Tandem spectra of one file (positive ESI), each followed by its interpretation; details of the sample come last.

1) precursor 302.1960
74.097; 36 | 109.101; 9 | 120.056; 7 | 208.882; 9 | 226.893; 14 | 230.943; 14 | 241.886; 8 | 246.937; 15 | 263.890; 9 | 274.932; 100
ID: Composition C15H28NO5+; not identified further. Some main peaks are unassigned, so the spectrum may be mixed. It comes off at 3.0 min.

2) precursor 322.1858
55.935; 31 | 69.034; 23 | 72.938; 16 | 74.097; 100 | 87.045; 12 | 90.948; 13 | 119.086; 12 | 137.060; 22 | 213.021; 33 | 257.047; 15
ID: Ion formula probably C14H28NO7+. The call may need more than this one scan. It comes off at 3.0 min.
Peak formulas, by exact mass: 69.034 C4H5O+; 87.045 C4H7O2+; 119.086 C9H11+; 137.060 C8H9O2+

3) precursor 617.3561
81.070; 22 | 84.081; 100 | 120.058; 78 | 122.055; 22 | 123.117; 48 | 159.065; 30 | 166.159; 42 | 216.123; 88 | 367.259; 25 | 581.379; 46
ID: By mass alone: 166.159 C11H20N+, 159.065 C7H11O4+, 123.117 C9H15+, 84.081 C5H10N+, 81.070 C6H9+. It comes off at 3.0 min.

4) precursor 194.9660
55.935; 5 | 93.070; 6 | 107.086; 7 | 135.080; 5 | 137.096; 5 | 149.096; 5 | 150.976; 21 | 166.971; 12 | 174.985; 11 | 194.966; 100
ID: Precursor loses CO to 166.971, CO2 to 150.976. It comes off at 3.0 min.

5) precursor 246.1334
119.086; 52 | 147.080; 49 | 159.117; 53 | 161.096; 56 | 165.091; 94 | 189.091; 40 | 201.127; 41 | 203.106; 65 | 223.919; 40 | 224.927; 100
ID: Ion formula probably C11H20NO5+. Some main peaks are unassigned, so the spectrum may be mixed. It comes off at 3.0 min.

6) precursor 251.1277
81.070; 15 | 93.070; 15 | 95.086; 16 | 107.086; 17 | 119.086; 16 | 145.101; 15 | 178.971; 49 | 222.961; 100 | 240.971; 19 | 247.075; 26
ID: Composition C14H19O4+; not identified further. Some main peaks are unassigned, so the spectrum may be mixed. It comes off at 3.1 min.

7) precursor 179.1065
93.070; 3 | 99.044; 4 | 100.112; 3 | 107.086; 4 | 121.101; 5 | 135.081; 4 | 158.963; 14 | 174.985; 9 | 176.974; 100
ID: Ion C11H15O2+, likely [M+H]+ of C11H14O2; structure open. Some main peaks are unassigned, so the spectrum may be mixed. It comes off at 3.1 min.

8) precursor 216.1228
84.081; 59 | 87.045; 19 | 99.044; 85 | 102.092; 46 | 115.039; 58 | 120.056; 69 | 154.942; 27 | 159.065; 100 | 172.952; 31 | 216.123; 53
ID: Ion formula probably C10H18NO4+. It comes off at 3.1 min.
Peak formulas, by exact mass: 84.081 C5H10N+; 87.045 C4H7O2+; 99.044 C5H7O2+; 102.092 C5H12NO+; 115.039 C5H7O3+; 159.065 C7H11O4+ (loss of C3H7N); 216.123 precursor

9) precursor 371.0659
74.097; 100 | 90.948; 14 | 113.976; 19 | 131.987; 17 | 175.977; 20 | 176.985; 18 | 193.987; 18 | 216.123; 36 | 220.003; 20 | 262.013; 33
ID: By mass alone: 74.097 C4H12N+. It comes off at 3.1 min.

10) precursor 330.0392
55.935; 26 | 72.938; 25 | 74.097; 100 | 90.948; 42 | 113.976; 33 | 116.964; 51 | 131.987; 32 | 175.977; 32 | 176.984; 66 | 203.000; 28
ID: By mass alone: 74.097 C4H12N+. It comes off at 3.1 min.

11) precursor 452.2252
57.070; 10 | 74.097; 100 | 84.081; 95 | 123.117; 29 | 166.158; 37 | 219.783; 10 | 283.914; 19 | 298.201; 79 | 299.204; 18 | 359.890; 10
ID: Ion C21H35NNaO8+, likely [M+Na]+ of C21H35NO8; structure open. Another ion of the same compound would help confirm this. It comes off at 3.1 min.
Peak formulas, by exact mass: 57.070 C4H9+; 74.097 C4H12N+; 84.081 C5H10N+; 123.117 C9H15+; 166.158 C11H20N+; 298.201 C16H28NO4+

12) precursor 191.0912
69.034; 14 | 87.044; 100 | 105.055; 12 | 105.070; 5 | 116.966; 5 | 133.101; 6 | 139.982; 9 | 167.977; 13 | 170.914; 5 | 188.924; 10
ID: Ion C8H15O5+, likely [M+H]+ of C8H14O5; structure open. It comes off at 3.1 min.
Ranked candidates for C8H14O5 [M+H]+: 19% CC(O)CC(=O)OC(C)CC(=O)O; 81% not listed
Peak formulas, by exact mass: 69.034 C4H5O+; 87.044 C4H7O2+; 105.055 C4H9O3+ (loss of C4H6O2)

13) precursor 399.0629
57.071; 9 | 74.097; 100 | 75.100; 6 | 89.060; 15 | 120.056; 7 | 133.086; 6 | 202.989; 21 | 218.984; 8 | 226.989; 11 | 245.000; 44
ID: Reads as metal adduct ion. It comes off at 3.1 min.

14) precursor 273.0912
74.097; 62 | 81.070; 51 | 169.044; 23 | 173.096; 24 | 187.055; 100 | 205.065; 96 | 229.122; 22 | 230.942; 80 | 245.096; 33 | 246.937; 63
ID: Precursor loses CO to 245.096. By mass alone: 81.070 C6H9+, 74.097 C4H12N+. It comes off at 3.1 min.

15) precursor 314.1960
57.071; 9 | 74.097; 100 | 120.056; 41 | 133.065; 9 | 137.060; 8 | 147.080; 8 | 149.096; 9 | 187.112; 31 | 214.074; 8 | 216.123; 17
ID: Ion formula probably C16H28NO5+. It comes off at 3.2 min.
Peak formulas, by exact mass: 57.071 C4H9+; 133.065 C9H9O+; 137.060 C8H9O2+; 147.080 C10H11O+; 149.096 C10H13O+; 187.112 C13H15O+; 216.123 C10H18NO4+ (loss of C6H10O)

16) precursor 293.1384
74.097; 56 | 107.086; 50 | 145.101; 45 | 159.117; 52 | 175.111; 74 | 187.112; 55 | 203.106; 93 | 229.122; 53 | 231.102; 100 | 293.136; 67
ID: By mass alone: 145.101 C11H13+, 107.086 C8H11+, 74.097 C4H12N+. It comes off at 3.2 min.

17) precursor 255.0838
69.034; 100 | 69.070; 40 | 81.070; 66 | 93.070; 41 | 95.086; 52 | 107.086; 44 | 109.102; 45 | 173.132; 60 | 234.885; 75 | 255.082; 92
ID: By mass alone: 95.086 C7H11+, 93.070 C7H9+, 81.070 C6H9+, 69.070 C5H9+, 69.034 C4H5O+. It comes off at 3.3 min.

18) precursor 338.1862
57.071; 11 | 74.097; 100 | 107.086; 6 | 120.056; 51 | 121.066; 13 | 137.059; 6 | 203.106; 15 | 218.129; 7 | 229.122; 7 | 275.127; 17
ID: Formula candidates: C20H24N3O2+ (score 0.83, explains 66%). The first would be C20H23N3O2 as [M+H]+. Assuming C20H24N3O2+: fragment formulas: 218.129 C12H16N3O+, 203.106 C13H15O2+, 137.059 C8H9O2+, 121.066 C8H9O+, 120.056 C6H6N3+, 107.086 C8H11+, 74.097 C4H12N+, 57.071 C4H9+. It comes off at 3.3 min.

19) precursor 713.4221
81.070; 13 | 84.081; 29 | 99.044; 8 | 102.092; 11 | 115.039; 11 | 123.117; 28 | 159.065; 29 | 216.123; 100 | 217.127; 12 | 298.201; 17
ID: Ion formula probably C36H61N2O12+. It comes off at 3.3 min.
Peak formulas, by exact mass: 81.070 C6H9+; 84.081 C5H10N+; 99.044 C5H7O2+; 102.092 C5H12NO+; 115.039 C5H7O3+; 123.117 C9H15+; 159.065 C7H11O4+; 216.123 C10H18NO4+; 298.201 C16H28NO4+

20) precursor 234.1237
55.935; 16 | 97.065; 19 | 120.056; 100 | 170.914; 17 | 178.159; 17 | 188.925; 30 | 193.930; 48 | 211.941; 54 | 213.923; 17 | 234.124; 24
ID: By mass alone: 120.056 C6H6N3+, 97.065 C6H9O+. It comes off at 3.3 min.

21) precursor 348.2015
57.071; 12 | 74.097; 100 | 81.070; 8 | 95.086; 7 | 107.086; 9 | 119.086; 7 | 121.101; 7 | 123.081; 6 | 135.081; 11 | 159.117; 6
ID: Formula candidates: C16H30NO7+ (score 0.62, explains 74%). Assuming C16H30NO7+: main product ions: 159.117 C12H15+, 135.081 C9H11O+, 123.081 C8H11O+, 119.086 C9H11+, 107.086 C8H11+, 95.086 C7H11+, 81.070 C6H9+, 57.071 C4H9+. It comes off at 3.3 min.

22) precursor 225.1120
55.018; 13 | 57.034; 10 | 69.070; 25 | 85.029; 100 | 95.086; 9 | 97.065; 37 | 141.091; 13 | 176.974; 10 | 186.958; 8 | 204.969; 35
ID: Ion C12H17O4+, likely [M+H]+ of C12H16O4; structure open. It comes off at 3.4 min.
Peak formulas, by exact mass: 55.018 C3H3O+; 57.034 C3H5O+; 69.070 C5H9+; 85.029 C4H5O2+; 95.086 C7H11+; 97.065 C6H9O+; 141.091 C8H13O2+ (loss of C4H4O2)

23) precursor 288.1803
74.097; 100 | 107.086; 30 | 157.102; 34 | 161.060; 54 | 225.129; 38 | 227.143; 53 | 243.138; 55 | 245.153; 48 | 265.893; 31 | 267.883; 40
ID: Ion formula probably C14H26NO5+. It comes off at 3.4 min.

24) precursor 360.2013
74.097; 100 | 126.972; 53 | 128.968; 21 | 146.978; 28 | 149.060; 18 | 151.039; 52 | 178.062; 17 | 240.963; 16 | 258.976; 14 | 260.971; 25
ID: Ion formula probably C17H30NO7+. It comes off at 3.4 min.
Peak formulas, by exact mass: 74.097 C4H12N+; 149.060 C9H9O2+; 151.039 C8H7O3+; 178.062 C10H10O3+•

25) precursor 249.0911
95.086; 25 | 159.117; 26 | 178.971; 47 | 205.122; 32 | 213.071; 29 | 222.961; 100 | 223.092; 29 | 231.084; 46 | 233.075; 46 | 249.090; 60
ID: Precursor loses 2 H2O to 213.071. By mass alone: 95.086 C7H11+. It comes off at 3.4 min.

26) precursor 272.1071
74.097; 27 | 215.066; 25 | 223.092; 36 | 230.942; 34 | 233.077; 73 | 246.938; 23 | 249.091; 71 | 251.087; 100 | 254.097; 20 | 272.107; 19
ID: Precursor loses H2O to 254.097. By mass alone: 74.097 C4H12N+. It comes off at 3.4 min.

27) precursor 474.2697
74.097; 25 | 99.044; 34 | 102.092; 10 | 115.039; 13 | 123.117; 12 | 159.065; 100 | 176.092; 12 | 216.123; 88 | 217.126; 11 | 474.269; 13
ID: Formula candidates: C23H40NO9+ (score 0.72, explains 78%). Assuming C23H40NO9+: peaks explained: 216.123 C10H18NO4+, 176.092 C7H14NO4+, 159.065 C7H11O4+, 123.117 C9H15+, 115.039 C5H7O3+, 99.044 C5H7O2+. It comes off at 3.4 min.

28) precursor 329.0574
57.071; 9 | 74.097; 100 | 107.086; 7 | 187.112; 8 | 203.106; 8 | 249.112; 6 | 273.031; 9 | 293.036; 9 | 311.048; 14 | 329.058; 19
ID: Precursor loses H2O to 311.048. By mass alone: 107.086 C8H11+, 74.097 C4H12N+. It comes off at 3.4 min.

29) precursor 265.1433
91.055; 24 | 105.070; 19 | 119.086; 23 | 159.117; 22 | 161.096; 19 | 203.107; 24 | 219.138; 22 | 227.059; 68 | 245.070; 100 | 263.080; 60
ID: Ion C15H21O4+, likely [M+H]+ of C15H20O4; structure open. It comes off at 3.5 min.
Peak formulas, by exact mass: 91.055 C7H7+; 105.070 C8H9+; 119.086 C9H11+; 159.117 C12H15+; 161.096 C11H13O+; 203.107 C13H15O2+ (loss of C2H6O2); 219.138 C14H19O2+ (loss of CH2O2)

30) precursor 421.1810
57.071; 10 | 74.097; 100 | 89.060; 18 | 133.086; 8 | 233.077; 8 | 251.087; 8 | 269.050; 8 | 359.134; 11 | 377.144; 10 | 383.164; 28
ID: By mass alone: 89.060 C4H9O2+, 74.097 C4H12N+. It comes off at 3.5 min.

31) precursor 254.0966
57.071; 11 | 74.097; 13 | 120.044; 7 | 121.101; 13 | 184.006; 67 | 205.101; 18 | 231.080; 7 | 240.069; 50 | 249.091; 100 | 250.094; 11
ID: By mass alone: 120.044 C7H6NO+, 74.097 C4H12N+. It comes off at 3.5 min.

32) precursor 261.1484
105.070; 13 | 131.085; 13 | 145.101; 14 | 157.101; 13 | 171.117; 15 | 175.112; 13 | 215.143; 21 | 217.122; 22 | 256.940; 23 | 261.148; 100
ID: Composition C16H21O3+; not identified further. It comes off at 3.5 min.
Peak formulas, by exact mass: 105.070 C8H9+; 131.085 C10H11+; 145.101 C11H13+; 157.101 C12H13+; 171.117 C13H15+ (loss of C3H6O3); 175.112 C12H15O+ (loss of C4H6O2); 215.143 C15H19O+ (loss of CH2O2); 217.122 C14H17O2+ (loss of C2H4O); 261.148 precursor

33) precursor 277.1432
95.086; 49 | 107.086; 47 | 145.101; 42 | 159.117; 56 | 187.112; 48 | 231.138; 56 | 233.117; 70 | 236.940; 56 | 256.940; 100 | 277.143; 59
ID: Composition C16H21O4+; not identified further. It comes off at 3.6 min.
Peak formulas, by exact mass: 95.086 C7H11+; 107.086 C8H11+; 145.101 C11H13+; 159.117 C12H15+; 187.112 C13H15O+ (loss of C3H6O3); 231.138 C15H19O2+ (loss of CH2O2); 277.143 precursor

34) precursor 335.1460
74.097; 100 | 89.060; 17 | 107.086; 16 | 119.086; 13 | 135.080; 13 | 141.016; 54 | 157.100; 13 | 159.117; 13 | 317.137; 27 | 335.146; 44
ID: Composition C16H24NaO6+; not identified further. Another ion of the same compound would help confirm this. It comes off at 3.6 min.
Peak formulas, by exact mass: 89.060 C4H9O2+; 107.086 C8H11+; 119.086 C9H11+; 135.080 C9H11O+; 141.016 C4H6NaO4+; 159.117 C12H15+; 317.137 C16H22NaO5+ (loss of H2O); 335.146 precursor

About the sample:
Source given for the study: environmental samples
Instrument: Q Exactive HF
Preparation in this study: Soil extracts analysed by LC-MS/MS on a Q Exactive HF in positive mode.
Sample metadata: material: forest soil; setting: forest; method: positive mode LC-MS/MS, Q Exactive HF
Project: Tuebingen Forest Soil Meta-Metabolome
Keywords: Soil, Meta-Metabolome
